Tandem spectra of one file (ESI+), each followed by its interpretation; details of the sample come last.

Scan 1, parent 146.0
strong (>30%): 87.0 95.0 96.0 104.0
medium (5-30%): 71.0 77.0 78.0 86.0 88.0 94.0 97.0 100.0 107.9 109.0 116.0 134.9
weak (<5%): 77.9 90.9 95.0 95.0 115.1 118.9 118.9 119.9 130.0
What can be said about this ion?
Reads as inorganic or metal-containing ion. A better scan would help confirm this. Eluted at 229 s.

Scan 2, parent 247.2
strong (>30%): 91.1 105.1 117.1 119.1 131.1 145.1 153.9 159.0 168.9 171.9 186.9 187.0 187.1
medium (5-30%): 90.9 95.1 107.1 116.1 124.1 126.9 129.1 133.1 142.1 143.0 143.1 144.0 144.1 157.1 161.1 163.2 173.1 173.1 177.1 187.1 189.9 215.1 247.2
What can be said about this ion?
Composition C16H23O2+; not identified further. Eluted at 232 s.

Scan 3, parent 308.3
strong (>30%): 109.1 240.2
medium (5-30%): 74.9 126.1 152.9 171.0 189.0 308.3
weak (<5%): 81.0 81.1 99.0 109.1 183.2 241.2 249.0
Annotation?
Ion C18H34N3O+, likely [M+H]+ of C18H33N3O; structure open. Class: Fatty Acyls. Eluted at 237 s.
Chance of each structure for C18H33N3O [M+H]+: CCCCCCCCCCCC(=O)NCCCn1cccn1 (in silico): 16%; none of these: 84%

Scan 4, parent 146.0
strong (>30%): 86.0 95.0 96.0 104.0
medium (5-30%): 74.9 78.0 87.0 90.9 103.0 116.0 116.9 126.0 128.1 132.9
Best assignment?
Reads as inorganic or metal-containing ion. A better scan would help confirm this. Eluted at 241 s.

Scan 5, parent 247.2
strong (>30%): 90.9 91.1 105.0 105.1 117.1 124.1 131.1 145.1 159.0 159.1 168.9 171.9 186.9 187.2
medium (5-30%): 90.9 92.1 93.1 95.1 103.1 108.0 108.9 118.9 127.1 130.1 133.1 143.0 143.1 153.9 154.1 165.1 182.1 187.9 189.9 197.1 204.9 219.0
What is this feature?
Tentative composition C16H23O2+. Eluted at 247 s.

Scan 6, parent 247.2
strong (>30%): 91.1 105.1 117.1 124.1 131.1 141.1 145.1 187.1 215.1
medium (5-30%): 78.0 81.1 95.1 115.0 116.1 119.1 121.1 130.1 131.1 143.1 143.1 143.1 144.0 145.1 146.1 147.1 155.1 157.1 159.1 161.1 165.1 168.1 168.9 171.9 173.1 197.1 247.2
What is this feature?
Tentative composition C16H23O2+. Eluted at 275 s.
Chance of each structure for C16H24O3 [M+H-H2O]+: C=C1CCCC2(C)CCC(=C(CO)C(=O)OC)CC12: 45%; none of these: 55%

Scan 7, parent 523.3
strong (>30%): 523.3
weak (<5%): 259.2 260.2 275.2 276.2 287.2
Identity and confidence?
Tentative composition C31H48NaO5+. A better scan would help confirm this. Eluted at 297 s.

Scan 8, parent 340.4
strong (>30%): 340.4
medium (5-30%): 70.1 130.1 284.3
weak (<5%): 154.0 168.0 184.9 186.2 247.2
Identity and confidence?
Composition C22H46NO+; not identified further. A better scan would help confirm this. Eluted at 329 s.

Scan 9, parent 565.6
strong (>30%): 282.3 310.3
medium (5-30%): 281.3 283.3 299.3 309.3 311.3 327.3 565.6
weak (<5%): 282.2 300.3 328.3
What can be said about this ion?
Likely N-[2-(hexadecanoylamino)ethyl]octadecanamide, CCCCCCCCCCCCCCCCCC(=O)NCCNC(=O)CCCCCCCCCCCCCCC or a close isomer (C36H72N2O2, [M+H]+). Class: Fatty Acyls. Eluted at 336 s.
Chance of each structure for C36H72N2O2 [M+H]+: N-[2-(hexadecanoylamino)ethyl]octadecanamide, CCCCCCCCCCCCCCCCCC(=O)NCCNC(=O)CCCCCCCCCCCCCCC: 73%; none of these: 27%

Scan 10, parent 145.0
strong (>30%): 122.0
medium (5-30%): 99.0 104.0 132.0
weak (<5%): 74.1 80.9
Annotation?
Reads as chromium adduct ion (CrC2H7NO3+). Eluted at 354 s.

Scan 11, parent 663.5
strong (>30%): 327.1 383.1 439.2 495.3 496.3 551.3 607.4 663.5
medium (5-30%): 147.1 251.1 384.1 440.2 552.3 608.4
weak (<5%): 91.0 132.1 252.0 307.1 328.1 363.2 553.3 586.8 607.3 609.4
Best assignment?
Likely Tris(2,4-di-tert-butylphenyl)phosphate, CC(C)(C)c1ccc(OP(=O)(Oc2ccc(C(C)(C)C)cc2C(C)(C)C)Oc2ccc(C(C)(C)C)cc2C(C)(C)C)c(C(C)(C)C)c1 (C42H63O4P, [M+H]+). Class: Organic phosphoric acids and derivatives. Eluted at 411 s.
Chance of each structure for C42H63O4P [M+H]+: Tris(2,4-di-tert-butylphenyl)phosphate, CC(C)(C)c1ccc(OP(=O)(Oc2ccc(C(C)(C)C)cc2C(C)(C)C)Oc2ccc(C(C)(C)C)cc2C(C)(C)C)c(C(C)(C)C)c1: 83%; none of these: 17%

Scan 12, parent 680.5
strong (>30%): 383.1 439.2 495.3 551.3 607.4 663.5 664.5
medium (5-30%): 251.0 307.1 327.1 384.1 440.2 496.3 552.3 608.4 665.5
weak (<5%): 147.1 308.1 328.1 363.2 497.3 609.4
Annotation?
Likely Tris(2,4-di-tert-butylphenyl)phosphate, CC(C)(C)c1ccc(OP(=O)(Oc2ccc(C(C)(C)C)cc2C(C)(C)C)Oc2ccc(C(C)(C)C)cc2C(C)(C)C)c(C(C)(C)C)c1 (C42H63O4P, [M+NH4]+). Class: Organic phosphoric acids and derivatives. Eluted at 412 s.
Chance of each structure for C42H63O4P [M+NH4]+: Tris(2,4-di-tert-butylphenyl)phosphate, CC(C)(C)c1ccc(OP(=O)(Oc2ccc(C(C)(C)C)cc2C(C)(C)C)Oc2ccc(C(C)(C)C)cc2C(C)(C)C)c(C(C)(C)C)c1: 85%; none of these: 15%

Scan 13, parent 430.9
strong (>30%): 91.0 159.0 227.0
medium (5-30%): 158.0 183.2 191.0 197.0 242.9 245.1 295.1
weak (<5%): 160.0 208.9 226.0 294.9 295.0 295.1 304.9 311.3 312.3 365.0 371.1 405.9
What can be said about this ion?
Reads as inorganic or metal-containing ion. Eluted at 419 s.

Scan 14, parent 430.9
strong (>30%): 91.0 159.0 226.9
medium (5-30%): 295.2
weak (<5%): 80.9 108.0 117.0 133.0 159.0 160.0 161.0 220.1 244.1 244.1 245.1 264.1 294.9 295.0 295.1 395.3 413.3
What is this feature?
Reads as inorganic or metal-containing ion. Eluted at 426 s.

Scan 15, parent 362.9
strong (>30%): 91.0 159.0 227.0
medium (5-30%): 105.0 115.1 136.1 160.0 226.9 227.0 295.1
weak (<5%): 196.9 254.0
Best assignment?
Reads as inorganic or metal-containing ion. Eluted at 428 s.

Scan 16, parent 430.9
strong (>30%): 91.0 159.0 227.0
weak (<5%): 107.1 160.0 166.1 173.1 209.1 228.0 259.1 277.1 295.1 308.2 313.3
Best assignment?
Reads as inorganic or metal-containing ion. Eluted at 439 s.

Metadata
Acquired on: Maxis II HD Bruker q-TOF
Preparation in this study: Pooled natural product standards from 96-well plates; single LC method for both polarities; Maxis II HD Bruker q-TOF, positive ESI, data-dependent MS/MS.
Run type: standard
Study: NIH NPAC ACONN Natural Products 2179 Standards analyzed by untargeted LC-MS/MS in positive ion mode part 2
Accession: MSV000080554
